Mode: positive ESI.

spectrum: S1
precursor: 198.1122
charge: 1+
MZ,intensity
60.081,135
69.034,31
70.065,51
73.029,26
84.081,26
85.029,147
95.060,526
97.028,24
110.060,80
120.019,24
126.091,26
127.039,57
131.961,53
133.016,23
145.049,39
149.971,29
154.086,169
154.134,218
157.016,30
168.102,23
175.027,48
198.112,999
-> Composition C10H16NO3+; not identified further. May be an in-source fragment. Retention 0.2 min.

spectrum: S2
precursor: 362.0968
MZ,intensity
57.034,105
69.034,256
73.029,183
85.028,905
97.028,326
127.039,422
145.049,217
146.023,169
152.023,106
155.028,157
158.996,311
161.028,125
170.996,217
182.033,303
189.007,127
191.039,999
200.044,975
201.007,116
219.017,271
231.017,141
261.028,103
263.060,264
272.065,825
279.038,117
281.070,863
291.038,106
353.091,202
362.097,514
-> Mass differences fit C6H10O5 to 200.044, C6H12O6 to 182.033. Low-mass fragments fit 145.049 C6H9O4+, 127.039 C6H7O3+, 97.028 C5H5O2+, 85.028 C4H5O2+, 73.029 C3H5O2+, 69.034 C4H5O+, 57.034 C3H5O+. Retention 0.3 min.

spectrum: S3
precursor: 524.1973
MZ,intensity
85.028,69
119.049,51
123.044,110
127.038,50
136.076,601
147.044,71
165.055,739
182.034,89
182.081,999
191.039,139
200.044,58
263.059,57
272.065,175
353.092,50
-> Low-mass fragments fit 136.076 C8H10NO+, 123.044 C7H7O2+, 85.028 C4H5O2+. Retention 0.4 min.

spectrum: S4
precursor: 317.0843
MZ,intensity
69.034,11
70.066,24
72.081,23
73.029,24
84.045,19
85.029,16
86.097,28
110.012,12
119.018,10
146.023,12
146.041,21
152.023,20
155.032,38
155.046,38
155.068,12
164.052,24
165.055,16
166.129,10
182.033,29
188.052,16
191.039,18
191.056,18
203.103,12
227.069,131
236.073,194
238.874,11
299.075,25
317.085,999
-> Mass differences fit H2O to 299.075, C6H10O5 to 155.032. Low-mass fragments fit 86.097 C5H12N+, 85.029 C4H5O2+, 84.045 C4H6NO+, 73.029 C3H5O2+, 72.081 C4H10N+, 70.066 C4H8N+. Retention 0.6 min.

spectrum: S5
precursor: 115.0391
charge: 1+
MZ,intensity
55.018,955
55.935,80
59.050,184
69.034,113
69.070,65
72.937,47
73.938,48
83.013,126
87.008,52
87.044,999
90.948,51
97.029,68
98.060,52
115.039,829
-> Likely formula C5H6O3 ([M+H]+, ion C5H7O3+). Estimated probability 0.77. Retention 0.6 min.
Peak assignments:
m/z 115.039 C5H7O3+ precursor
m/z 97.029 C5H5O2+ (H2O lost)
m/z 87.044 C4H7O2+ (CO lost)
m/z 87.008 C3H3O3+ (C2H4 lost)
m/z 83.013 C4H3O2+ (CH4O lost)
m/z 69.034 C4H5O+ (CH2O2 lost)
m/z 59.050 C3H7O+ (C2O2 lost)
m/z 55.018 C3H3O+ (C2H4O2 lost)

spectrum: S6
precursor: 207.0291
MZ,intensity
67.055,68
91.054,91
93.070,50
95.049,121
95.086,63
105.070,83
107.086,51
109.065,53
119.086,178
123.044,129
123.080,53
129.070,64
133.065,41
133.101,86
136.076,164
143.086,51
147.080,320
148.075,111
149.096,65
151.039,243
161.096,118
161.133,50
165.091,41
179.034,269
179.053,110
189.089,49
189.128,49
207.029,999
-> Ion formula probably C10H7O5+. Retention 0.7 min.

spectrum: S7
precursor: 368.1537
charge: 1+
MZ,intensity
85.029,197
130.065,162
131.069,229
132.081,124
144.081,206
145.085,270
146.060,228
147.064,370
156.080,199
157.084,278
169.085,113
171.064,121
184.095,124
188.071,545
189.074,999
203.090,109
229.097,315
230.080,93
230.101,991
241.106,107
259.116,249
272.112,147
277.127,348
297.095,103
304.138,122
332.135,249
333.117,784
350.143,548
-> Ion formula probably C17H23N2O7+. The selected precursor is its M+1 isotope peak. Retention 0.7 min.

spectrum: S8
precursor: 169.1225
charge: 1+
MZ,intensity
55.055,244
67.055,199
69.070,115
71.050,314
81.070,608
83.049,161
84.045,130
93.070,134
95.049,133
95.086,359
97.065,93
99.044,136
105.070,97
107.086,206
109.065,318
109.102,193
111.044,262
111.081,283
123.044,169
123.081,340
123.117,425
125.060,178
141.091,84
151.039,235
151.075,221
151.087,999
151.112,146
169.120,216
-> Likely formula C10H16O2 ([M+H]+, ion C10H17O2+). Estimated probability 1.00. Retention 0.8 min.
Ranked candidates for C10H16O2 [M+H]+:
Geranic acid, CC(C)=CCCC(C)=CC(=O)O 0.18
2,6-dimethylhepta-1,5-dien-1-yl formate, CC(C)=CCCC(C)=COC=O 0.06
2,4-dimethylocta-2,4-dienoic acid, CCCC=C(C)C=C(C)C(=O)O 0.05
Jasmine lactone, CCC=CCC1CCCC(=O)O1 0.04
not listed 0.67
Peak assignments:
m/z 169.120 C10H17O2+ precursor
m/z 151.112 C10H15O+ (H2O lost)
m/z 141.091 C8H13O2+ (C2H4 lost)
m/z 125.060 C7H9O2+ (C3H8 lost)
m/z 123.117 C9H15+ (CH2O2 lost)
m/z 123.081 C8H11O+ (C2H6O lost)
m/z 111.081 C7H11O+ (C3H6O lost)
m/z 111.044 C6H7O2+ (C4H10 lost)
m/z 109.102 C8H13+ (C2H4O2 lost)
m/z 109.065 C7H9O+ (C3H8O lost)
m/z 107.086 C8H11+ (C2H6O2 lost)
m/z 105.070 C8H9+ (C2H8O2 lost)
m/z 99.044 C5H7O2+ (C5H10 lost)
m/z 97.065 C6H9O+ (C4H8O lost)
m/z 95.086 C7H11+ (C3H6O2 lost)
m/z 95.049 C6H7O+ (C4H10O lost)
m/z 93.070 C7H9+ (C3H8O2 lost)
m/z 83.049 C5H7O+ (C5H10O lost)
m/z 81.070 C6H9+ (C4H8O2 lost)
m/z 71.050 C4H7O+ (C6H10O lost)
m/z 69.070 C5H9+ (C5H8O2 lost)
m/z 67.055 C5H7+ (C5H10O2 lost)
m/z 55.055 C4H7+ (C6H10O2 lost)

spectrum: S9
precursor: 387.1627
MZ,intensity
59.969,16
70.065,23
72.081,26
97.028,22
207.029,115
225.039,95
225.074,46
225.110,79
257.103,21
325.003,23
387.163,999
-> Mass differences fit C6H10O5 to 225.110. Low-mass fragments fit 97.028 C5H5O2+, 72.081 C4H10N+, 70.065 C4H8N+. Retention 0.8 min.

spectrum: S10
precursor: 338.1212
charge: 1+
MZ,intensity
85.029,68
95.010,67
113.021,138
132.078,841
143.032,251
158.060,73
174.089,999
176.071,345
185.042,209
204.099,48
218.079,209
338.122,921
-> Candidate ion formulas, none certain: C14H21NNaO7+ (94% of fragment height). The first would be C14H21NO7 as [M+Na]+. If C14H21NNaO7+: assigned ions: 218.079 C10H13NNaO3+, 204.099 C10H15NNaO2+, 185.042 C6H10NaO5+, 176.071 C10H10NO2+, 174.089 C9H13NNaO+, 158.060 C10H8NO+, 143.032 C4H8NaO4+, 132.078 C7H11NNa+, 113.021 C3H6NaO3+, 95.010 C3H4NaO2+, 85.029 C4H5O2+. Retention 0.9 min.

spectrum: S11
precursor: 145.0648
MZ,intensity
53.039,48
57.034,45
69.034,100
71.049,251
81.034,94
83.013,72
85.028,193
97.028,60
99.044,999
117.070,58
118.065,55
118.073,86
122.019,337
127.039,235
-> Ion formula probably C10H9O+. A better scan would help confirm this. Retention 1.0 min.

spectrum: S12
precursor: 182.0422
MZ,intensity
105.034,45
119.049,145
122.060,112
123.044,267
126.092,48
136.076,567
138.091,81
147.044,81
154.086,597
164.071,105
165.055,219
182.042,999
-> Unknown. Retention 1.0 min.

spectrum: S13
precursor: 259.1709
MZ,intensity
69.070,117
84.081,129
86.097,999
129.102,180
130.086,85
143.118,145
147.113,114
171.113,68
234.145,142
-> Low-mass fragments fit 69.070 C5H9+. Retention 1.0 min.

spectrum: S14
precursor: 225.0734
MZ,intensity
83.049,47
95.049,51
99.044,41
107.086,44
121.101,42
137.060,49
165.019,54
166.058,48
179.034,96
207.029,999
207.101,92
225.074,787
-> Composition C9H14NaO5+; not identified further. Another ion of the same compound would help confirm this. Retention 1.0 min.

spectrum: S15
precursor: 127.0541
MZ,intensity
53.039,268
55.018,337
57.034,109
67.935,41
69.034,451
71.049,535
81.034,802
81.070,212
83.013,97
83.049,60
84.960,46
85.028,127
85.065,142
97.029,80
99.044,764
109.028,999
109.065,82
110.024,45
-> Ion formula probably C10H7+. Another ion of the same compound would help confirm this. Retention 1.0 min.

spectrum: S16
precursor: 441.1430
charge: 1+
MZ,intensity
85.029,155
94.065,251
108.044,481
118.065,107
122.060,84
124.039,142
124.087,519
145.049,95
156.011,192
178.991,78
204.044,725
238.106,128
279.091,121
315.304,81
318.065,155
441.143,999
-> [M+H]+ of C18H24N4O7S, probably Cc1cc(C)nc(NS(=O)(=O)c2ccc(NC3OC(CO)C(O)C(O)C3O)cc2)n1. Class: Benzene and substituted derivatives. Estimated probability 0.72. Retention 1.0 min.
Ranked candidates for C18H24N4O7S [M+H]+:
Cc1cc(C)nc(NS(=O)(=O)c2ccc(NC3OC(CO)C(O)C(O)C3O)cc2)n1 0.72
not listed 0.28
Peak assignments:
m/z 441.143 C18H25N4O7S+ precursor
m/z 318.065 C12H16NO7S+ (C6H9N3 lost)
m/z 279.091 C12H15N4O2S+ (C6H10O5 lost)
m/z 156.011 C6H6NO2S+
m/z 145.049 C6H9O4+
m/z 124.087 C6H10N3+
m/z 124.039 C6H6NO2+
m/z 122.060 C7H8NO+
m/z 118.065 C8H8N+
m/z 108.044 C6H6NO+
m/z 94.065 C6H8N+
m/z 85.029 C4H5O2+

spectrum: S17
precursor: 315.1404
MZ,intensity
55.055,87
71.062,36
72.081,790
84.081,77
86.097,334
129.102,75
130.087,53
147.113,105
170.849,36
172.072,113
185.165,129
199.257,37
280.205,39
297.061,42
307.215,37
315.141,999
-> Low-mass fragments fit 172.072 C6H10N3O3+, 147.113 C6H15N2O2+, 86.097 C5H12N+, 84.081 C5H10N+, 72.081 C4H10N+, 55.055 C4H7+. Retention 1.0 min.

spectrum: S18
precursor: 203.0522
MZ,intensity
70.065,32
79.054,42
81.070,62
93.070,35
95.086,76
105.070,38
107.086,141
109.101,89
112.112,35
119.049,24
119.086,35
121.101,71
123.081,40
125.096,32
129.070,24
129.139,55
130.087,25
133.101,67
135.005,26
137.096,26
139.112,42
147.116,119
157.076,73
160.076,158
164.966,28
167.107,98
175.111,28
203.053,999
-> Low-mass fragments fit 157.076 C10H9N2+, 129.070 C10H9+, 105.070 C8H9+, 79.054 C6H7+. Retention 1.1 min.

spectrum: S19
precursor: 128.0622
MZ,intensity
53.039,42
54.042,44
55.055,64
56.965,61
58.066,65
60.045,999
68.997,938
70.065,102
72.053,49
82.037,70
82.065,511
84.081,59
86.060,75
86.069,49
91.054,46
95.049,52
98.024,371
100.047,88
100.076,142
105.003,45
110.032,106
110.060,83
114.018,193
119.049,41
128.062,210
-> Not annotated. Retention 1.2 min.

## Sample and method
Source given for the study: environmental samples
Mass spectrometer: Q Exactive
Preparation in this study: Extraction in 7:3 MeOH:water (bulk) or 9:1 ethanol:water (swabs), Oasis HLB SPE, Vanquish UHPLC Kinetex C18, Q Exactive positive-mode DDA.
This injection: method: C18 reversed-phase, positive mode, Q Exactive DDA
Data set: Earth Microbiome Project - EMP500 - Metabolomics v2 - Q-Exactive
